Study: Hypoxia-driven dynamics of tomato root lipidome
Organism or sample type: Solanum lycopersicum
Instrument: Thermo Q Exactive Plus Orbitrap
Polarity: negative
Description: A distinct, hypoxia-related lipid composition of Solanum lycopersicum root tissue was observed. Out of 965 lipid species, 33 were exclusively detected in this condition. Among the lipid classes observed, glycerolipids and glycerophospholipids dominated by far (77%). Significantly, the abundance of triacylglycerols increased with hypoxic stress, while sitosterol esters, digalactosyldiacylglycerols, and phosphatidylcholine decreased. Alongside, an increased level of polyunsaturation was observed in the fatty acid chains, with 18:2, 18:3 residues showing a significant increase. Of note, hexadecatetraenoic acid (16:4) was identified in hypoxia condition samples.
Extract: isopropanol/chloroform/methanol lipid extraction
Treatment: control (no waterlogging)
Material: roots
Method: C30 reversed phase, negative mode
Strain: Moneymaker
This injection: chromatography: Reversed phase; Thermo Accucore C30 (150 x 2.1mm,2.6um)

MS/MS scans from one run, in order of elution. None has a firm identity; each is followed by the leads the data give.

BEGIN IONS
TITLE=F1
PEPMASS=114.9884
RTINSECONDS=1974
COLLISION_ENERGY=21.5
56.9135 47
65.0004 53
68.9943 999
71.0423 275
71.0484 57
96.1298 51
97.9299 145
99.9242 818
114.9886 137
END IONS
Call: Likely inorganic or metal-containing ion. This scan alone may not settle the call. The spectrum may be mixed.

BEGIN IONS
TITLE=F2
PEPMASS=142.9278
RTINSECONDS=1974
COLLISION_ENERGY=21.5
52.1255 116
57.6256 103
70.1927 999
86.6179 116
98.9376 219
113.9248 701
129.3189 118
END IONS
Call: Likely inorganic or metal-containing ion. This scan alone may not settle the call.

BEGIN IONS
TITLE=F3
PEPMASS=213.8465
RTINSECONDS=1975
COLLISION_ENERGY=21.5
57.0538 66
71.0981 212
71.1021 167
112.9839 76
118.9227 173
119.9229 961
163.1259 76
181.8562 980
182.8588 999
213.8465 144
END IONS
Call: Likely inorganic or metal-containing ion. The spectrum may be mixed.

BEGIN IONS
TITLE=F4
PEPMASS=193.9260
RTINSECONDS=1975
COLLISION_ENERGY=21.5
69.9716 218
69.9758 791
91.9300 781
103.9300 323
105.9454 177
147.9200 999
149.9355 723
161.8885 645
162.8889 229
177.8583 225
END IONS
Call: Likely inorganic or metal-containing ion. The spectrum may be mixed.

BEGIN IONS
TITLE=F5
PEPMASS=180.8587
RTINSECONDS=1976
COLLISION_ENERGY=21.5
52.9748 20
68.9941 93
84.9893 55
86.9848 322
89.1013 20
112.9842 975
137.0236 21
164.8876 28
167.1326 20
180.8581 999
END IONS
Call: Likely inorganic or metal-containing ion. The spectrum may be mixed.

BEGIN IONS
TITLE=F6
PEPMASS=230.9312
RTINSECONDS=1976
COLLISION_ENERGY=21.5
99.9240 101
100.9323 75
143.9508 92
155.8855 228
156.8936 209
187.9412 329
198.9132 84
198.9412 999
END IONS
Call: Likely inorganic or metal-containing ion.

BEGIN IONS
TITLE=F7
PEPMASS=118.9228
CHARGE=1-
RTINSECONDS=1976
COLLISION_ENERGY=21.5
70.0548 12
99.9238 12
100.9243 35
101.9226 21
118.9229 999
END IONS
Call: Likely inorganic or metal-containing ion.

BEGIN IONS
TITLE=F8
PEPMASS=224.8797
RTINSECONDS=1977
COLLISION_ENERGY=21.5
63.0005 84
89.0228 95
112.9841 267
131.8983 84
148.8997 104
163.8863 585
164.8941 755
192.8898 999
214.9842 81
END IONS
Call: Likely inorganic or metal-containing ion.

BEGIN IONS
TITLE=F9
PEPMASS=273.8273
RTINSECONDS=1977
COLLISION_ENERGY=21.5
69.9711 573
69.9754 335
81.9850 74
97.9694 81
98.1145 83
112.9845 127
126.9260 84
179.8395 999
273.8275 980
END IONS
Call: Likely inorganic or metal-containing ion.

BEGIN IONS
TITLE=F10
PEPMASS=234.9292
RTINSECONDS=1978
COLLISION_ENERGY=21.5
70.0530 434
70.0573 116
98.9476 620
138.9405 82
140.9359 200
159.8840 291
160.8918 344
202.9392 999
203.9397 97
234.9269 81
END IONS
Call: Likely inorganic or metal-containing ion.

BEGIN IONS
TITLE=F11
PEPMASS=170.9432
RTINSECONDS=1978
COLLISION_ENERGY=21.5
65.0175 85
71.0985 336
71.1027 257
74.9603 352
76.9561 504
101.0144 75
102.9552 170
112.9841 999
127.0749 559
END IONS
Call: Likely inorganic or metal-containing ion. This scan alone may not settle the call. The spectrum may be mixed.

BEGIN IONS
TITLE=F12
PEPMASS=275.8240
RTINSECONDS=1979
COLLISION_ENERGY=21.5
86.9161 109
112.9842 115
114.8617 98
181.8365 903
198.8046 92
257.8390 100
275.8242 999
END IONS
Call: Likely inorganic or metal-containing ion.

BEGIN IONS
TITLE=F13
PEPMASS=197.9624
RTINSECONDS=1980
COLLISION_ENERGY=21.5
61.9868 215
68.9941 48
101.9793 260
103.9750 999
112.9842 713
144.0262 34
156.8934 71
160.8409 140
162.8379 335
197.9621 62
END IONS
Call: Likely inorganic or metal-containing ion.

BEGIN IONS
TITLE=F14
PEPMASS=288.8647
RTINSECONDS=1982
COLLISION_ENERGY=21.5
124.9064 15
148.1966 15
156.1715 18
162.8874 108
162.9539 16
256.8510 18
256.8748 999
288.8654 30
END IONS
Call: Likely inorganic or metal-containing ion. This scan alone may not settle the call.

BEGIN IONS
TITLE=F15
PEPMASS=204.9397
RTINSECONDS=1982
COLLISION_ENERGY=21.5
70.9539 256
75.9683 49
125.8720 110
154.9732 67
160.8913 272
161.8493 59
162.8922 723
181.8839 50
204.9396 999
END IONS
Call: Likely inorganic or metal-containing ion.
